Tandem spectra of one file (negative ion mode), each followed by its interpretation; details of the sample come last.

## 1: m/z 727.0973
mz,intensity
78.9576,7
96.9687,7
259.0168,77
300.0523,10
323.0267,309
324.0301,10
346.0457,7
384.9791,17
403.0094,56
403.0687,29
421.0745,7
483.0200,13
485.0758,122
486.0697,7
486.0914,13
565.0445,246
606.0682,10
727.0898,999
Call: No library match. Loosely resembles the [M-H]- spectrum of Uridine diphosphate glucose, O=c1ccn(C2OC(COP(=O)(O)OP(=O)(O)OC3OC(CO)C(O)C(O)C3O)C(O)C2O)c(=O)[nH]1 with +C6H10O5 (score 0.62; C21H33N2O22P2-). No formula scored well. Precursor loses C6H10O5 to 565.0445. Retention time: 457 s.

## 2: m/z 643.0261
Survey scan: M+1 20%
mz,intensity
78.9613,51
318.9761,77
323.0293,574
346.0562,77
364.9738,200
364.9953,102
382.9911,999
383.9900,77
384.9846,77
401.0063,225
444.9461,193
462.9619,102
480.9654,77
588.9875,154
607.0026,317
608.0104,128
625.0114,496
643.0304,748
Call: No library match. No formula scored well. Precursor loses H2O to 625.0114, 2 H2O to 607.0026, C6H12O6 to 462.9619. Retention time: 457 s.

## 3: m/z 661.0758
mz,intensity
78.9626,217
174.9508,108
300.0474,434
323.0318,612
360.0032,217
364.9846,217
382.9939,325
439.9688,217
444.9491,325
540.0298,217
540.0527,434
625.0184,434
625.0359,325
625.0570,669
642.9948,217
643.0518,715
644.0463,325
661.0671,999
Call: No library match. No formula scored well. Precursor loses NH3 to 644.0463, 2 H2O to 625.0570. Retention time: 457 s.

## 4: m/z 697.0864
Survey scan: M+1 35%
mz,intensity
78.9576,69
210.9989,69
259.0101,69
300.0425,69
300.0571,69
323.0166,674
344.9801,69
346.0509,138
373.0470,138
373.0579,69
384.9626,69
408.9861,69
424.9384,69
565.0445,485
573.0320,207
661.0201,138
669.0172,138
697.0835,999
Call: Best ion formula, uncertain: C20H31N2O21P2-. This scan alone may not settle the call. Retention time: 457 s.
Assigned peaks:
  78.9576: O3P-
  697.0835: C20H31N2O21P2- precursor

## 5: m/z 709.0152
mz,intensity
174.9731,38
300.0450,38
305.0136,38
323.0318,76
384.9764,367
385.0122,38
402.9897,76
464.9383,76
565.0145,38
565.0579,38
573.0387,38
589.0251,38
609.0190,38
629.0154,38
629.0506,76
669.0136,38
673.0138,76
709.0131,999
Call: C18H24N4O20P3-; most likely C18H25N4O20P3 as [M-H]-. No structure assigned. Likely class: Pyrimidine nucleotides. This scan alone may not settle the call. Retention time: 457 s.
Assigned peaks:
  629.0506: C18H23N4O17P2- loss of HPO3
  669.0136: C17H24N2O20P3- loss of CN2
  709.0131: C18H24N4O20P3- precursor
Candidates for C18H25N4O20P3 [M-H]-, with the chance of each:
  O=c1ccn(C2OC(COP(=O)(O)OP(=O)(O)OP(=O)(O)OCC3OC(n4ccc(=O)[nH]c4=O)C(O)C3O)C(O)C2O)c(=O)[nH]1 0.20
  O=c1ccn(C2OC(COP(=O)(O)OC3C(COP(=O)(O)O)OC(n4ccc(=O)[nH]c4=O)C3O)C(OP(=O)(O)O)C2O)c(=O)[nH]1 0.11
  O=c1ccn(C2OC(COP(=O)(OCC3OC(n4ccc(=O)[nH]c4=O)C(O)C3O)OP(=O)(O)OP(=O)(O)O)C(O)C2O)c(=O)[nH]1 0.07
  O=c1ccn(C2OC(COP(=O)(O)OC3C(CO)OC(n4ccc(=O)[nH]c4=O)C3OP(=O)(O)OP(=O)(O)O)C(O)C2O)c(=O)[nH]1 0.04
  O=c1ccn(C2OC(COP(=O)(O)OP(=O)(O)OC3C(COP(=O)(O)O)OC(n4ccc(=O)[nH]c4=O)C3O)C(O)C2O)c(=O)[nH]1 (in silico) 0.03
  something else 0.55

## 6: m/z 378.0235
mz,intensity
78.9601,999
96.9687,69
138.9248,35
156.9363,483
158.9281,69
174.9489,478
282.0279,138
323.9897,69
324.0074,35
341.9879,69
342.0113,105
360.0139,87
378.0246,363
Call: Likely inorganic or metal-containing ion. Retention time: 458 s.

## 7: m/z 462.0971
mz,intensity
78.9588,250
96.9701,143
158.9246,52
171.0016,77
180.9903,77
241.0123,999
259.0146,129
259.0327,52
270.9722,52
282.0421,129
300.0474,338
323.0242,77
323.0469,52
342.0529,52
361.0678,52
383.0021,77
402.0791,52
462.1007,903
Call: Best ion formula, uncertain: C14H25NO14P-. This scan alone may not settle the call. Retention time: 458 s.
Assigned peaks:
  78.9588: O3P-
  96.9701: H2O4P-
  180.9903: C4H6O6P-
  270.9722: C2H8O13P-
  300.0474: C8H15NO9P-
  402.0791: C12H21NO12P- loss of C2H4O2
  462.1007: C14H25NO14P- precursor
Candidates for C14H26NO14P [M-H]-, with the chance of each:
  6-(N-acetyl-glucosaminyl-1-phosphono)-mannose, CC(=O)NC1C(OP(=O)(O)OCC2OC(O)C(O)C(O)C2O)OC(CO)C(O)C1O 0.10
  beta-Galp6P-(1->4)-GlcpNAc, CC(=O)NC1C(O)OC(CO)C(OC2OC(COP(=O)(O)O)C(O)C(O)C2O)C1O 0.04
  something else 0.86

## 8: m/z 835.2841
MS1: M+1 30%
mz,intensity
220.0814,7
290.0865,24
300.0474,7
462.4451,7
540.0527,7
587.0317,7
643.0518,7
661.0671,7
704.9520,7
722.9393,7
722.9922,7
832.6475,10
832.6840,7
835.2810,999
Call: Best ion formula, uncertain: C31H51N2O24-. Retention time: 458 s.

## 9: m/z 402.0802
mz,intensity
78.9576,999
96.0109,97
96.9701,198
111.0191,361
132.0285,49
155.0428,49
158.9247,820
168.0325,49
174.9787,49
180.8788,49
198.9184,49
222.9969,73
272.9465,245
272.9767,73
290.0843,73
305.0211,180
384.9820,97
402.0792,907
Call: Best ion formula, uncertain: C12H21NO12P-. Possibly formed in the source. The spectrum may be mixed. Retention time: 459 s.

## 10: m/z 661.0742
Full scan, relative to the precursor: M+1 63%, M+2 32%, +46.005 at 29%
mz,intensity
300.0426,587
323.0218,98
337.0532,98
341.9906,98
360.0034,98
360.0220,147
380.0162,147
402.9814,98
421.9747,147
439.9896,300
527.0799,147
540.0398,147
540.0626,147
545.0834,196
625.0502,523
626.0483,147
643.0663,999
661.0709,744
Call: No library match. No formula scored well. Precursor loses H2O to 643.0663, 2 H2O to 625.0502. Retention time: 459 s.

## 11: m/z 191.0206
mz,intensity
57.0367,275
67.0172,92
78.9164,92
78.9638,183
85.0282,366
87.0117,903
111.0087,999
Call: C6H7O7-; most likely C6H8O7 as [M-H]-. No structure assigned. This scan alone may not settle the call. Retention time: 459 s.
Assigned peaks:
  85.0282: C4H5O2-
  111.0087: C5H3O3- loss of CH4O4
Candidates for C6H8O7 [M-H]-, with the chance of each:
  Citric acid, O=C(O)CC(O)(CC(=O)O)C(=O)O 0.28
  2-(dioxiran-3-ylmethyl)-2-hydroxybutanedioic acid, O=C(O)CC(O)(CC1OO1)C(=O)O 0.03
  something else 0.69

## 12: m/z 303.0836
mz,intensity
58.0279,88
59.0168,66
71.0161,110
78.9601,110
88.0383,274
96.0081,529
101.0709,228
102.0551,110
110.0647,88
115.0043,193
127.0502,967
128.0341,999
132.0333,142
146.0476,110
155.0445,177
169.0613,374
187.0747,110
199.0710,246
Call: Likely spaglumic acid, CC(=O)NC(CC(=O)O)C(=O)NC(CCC(=O)O)C(=O)O or a close isomer (C11H16N2O8, [M-H]-). Likely class: Carboxylic acids and derivatives. This scan alone may not settle the call. Retention time: 459 s.
Assigned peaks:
  96.0081: C4H2NO2-
  101.0709: C4H9N2O-
  102.0551: C4H8NO2-
  115.0043: C4H3O4-
  127.0502: C5H7N2O2-
  128.0341: C5H6NO3-
  169.0613: C7H9N2O3-
  199.0710: C8H11N2O4-
Candidates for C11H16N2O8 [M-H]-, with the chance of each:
  spaglumic acid, CC(=O)NC(CC(=O)O)C(=O)NC(CCC(=O)O)C(=O)O 0.83
  CC(=O)NC(CC(=O)NC(CCC(=O)O)C(=O)O)C(=O)O 0.03
  something else 0.14

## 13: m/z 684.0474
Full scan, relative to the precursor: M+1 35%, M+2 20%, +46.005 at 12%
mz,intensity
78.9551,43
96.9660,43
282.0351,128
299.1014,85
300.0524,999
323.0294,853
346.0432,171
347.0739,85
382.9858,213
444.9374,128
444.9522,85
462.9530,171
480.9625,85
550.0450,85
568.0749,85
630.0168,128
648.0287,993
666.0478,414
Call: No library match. No formula scored well. Precursor loses 2 H2O to 648.0287, 3 H2O to 630.0168. Retention time: 460 s.

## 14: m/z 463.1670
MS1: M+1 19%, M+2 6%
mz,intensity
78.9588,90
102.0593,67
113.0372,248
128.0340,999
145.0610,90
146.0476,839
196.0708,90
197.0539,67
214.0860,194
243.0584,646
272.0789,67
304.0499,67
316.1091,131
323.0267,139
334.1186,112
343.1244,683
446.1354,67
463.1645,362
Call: C17H27N4O11-; most likely C17H28N4O11 as [M-H]-. No structure assigned. This scan alone may not settle the call. Retention time: 460 s.
Assigned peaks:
  145.0610: C5H9N2O3-
  196.0708: C8H10N3O3-
  272.0789: C11H14NO7-
  463.1645: C17H27N4O11- precursor

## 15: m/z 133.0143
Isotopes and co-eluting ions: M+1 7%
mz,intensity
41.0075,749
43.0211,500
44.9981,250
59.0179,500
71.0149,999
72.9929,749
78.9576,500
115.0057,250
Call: The ion is C4H5O5-. Retention time: 461 s.

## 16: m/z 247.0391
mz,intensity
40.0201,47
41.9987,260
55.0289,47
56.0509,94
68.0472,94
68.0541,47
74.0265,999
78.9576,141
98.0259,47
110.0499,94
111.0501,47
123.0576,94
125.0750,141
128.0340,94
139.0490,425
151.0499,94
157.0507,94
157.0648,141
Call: C8H11N2O5S-; most likely C8H12N2O5S as [M-H]-. No structure assigned. Much of the strong signal is not assigned to this ion. Retention time: 461 s.

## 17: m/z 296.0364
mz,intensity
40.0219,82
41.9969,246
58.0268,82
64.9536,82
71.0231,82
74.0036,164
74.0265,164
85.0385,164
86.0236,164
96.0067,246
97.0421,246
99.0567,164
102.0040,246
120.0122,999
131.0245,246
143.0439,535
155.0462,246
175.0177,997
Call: Likely Cystinylglycine, NC(CSSCC(N)C(=O)NCC(=O)O)C(=O)O or a close isomer (C8H15N3O5S2, [M-H]-). Likely class: Carboxylic acids and derivatives. Retention time: 461 s.
Assigned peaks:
  64.9536: HS2-
  86.0236: C3H4NO2-
  97.0421: C4H5N2O-
  99.0567: C4H7N2O-
  120.0122: C3H6NO2S-
  155.0462: C6H7N2O3-
  175.0177: C5H7N2O3S-
Candidates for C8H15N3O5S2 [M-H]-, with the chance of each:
  Cystinylglycine, NC(CSSCC(N)C(=O)NCC(=O)O)C(=O)O 0.75
  something else 0.25

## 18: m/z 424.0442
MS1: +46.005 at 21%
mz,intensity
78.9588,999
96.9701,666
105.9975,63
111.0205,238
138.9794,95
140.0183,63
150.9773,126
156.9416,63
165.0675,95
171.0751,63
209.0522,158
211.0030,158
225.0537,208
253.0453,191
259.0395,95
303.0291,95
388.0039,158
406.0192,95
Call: Best ion formula, uncertain: C11H16N5O9P2-. This scan alone may not settle the call. Retention time: 461 s.
Assigned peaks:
  78.9588: O3P-
  96.9701: H2O4P-
  138.9794: C2H4O5P-
Candidates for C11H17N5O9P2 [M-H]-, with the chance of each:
  CNc1ncnc2c1ncn2C1CC(OP(=O)(O)O)C(COP(=O)(O)O)O1 0.27
  Nc1ncnc2c1ncn2C1CC(COP(=O)(O)OP(=O)(O)O)C(O)C1O 0.06
  something else 0.67

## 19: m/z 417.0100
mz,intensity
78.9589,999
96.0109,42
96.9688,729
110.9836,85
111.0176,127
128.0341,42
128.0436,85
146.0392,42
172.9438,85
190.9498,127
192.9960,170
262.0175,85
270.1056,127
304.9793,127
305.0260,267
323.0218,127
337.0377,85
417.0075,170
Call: C10H15N2O12P2-; most likely C10H16N2O12P2 as [M-H]-. No structure assigned. This scan alone may not settle the call. Retention time: 461 s.
Assigned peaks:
  78.9589: O3P-
  96.9688: H2O4P-
  128.0341: C5H6NO3-
  417.0075: C10H15N2O12P2- precursor
Candidates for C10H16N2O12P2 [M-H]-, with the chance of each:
  COP(=O)(O)OP(=O)(O)OCC1OC(n2ccc(=O)[nH]c2=O)C(O)C1O 0.23
  COP(=O)(O)OC1C(COP(=O)(O)O)OC(n2ccc(=O)[nH]c2=O)C1O 0.06
  Cc1cn(C2OC(COP(=O)(O)OP(=O)(O)O)C(O)C2O)c(=O)[nH]c1=O 0.04
  CC1(O)C(O)C(COP(=O)(O)OP(=O)(O)O)OC1n1ccc(=O)[nH]c1=O 0.04
  O=c1ccn(C2OC(COP(=O)(O)OP(=O)(O)O)C(CO)C2O)c(=O)[nH]1 0.04
  something else 0.59

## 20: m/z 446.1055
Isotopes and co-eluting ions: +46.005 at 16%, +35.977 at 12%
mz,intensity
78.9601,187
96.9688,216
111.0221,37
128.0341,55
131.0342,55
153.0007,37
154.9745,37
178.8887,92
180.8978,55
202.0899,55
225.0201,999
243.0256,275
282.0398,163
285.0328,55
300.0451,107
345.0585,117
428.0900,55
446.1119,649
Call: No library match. Tentative formulas, best first: C19H25ClNO7S-, score 0.10. Precursor loses C6H10O4 to 300.0451, C8H13NO5 to 243.0256. Retention time: 461 s.

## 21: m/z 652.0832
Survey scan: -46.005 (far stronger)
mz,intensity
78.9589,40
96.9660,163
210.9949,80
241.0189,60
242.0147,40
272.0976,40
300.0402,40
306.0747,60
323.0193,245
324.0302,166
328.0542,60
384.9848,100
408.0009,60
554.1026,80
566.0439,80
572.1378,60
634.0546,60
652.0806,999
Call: Best ion formula, uncertain: C19H24N7O15P2-. Retention time: 462 s.
Assigned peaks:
  78.9589: O3P-
  554.1026: C19H21N7O11P- loss of H3PO4
  566.0439: C15H18N7O13P2- loss of C4H6O2
  652.0806: C19H24N7O15P2- precursor

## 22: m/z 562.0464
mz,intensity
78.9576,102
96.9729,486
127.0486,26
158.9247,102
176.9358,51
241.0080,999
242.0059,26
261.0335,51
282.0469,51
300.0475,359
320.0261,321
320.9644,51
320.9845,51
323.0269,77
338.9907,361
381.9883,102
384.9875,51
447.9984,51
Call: Best ion formula, uncertain: C15H22N3O16P2-. Retention time: 462 s.
Assigned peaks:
  78.9576: O3P-

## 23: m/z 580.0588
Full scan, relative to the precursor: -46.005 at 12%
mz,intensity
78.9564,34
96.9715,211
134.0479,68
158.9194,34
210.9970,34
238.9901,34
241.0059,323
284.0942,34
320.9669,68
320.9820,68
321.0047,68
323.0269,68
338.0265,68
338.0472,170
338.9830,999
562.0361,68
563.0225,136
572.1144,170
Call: Best ion formula, uncertain: C15H24N3O17P2-. This scan alone may not settle the call. Retention time: 463 s.

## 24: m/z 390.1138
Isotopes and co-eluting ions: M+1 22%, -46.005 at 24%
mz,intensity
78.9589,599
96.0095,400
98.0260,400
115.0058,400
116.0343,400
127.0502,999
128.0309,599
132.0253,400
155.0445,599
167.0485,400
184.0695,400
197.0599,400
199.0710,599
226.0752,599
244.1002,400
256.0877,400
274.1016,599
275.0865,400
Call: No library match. No formula scored well. Low-mass fragments fit 116.0343 C4H6NO3-, 98.0260 C4H4NO2-, 96.0095 C4H2NO2-. Retention time: 464 s.

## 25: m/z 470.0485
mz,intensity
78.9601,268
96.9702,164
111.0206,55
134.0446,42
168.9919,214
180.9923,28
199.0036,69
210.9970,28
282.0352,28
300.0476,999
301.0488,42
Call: Best ion formula, uncertain: C12H18N5O11P2-. Another ion of the same compound would help confirm this. Retention time: 464 s.

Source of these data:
Organism or sample type: Homo sapiens
Acquired on: ABI Sciex 6600 TripleTOF
Study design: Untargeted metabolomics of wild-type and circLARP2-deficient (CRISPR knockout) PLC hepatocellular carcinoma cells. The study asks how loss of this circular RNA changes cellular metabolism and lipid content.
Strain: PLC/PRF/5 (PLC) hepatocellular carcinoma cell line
Material: Cultured cells
Genotype: wild type
Sample: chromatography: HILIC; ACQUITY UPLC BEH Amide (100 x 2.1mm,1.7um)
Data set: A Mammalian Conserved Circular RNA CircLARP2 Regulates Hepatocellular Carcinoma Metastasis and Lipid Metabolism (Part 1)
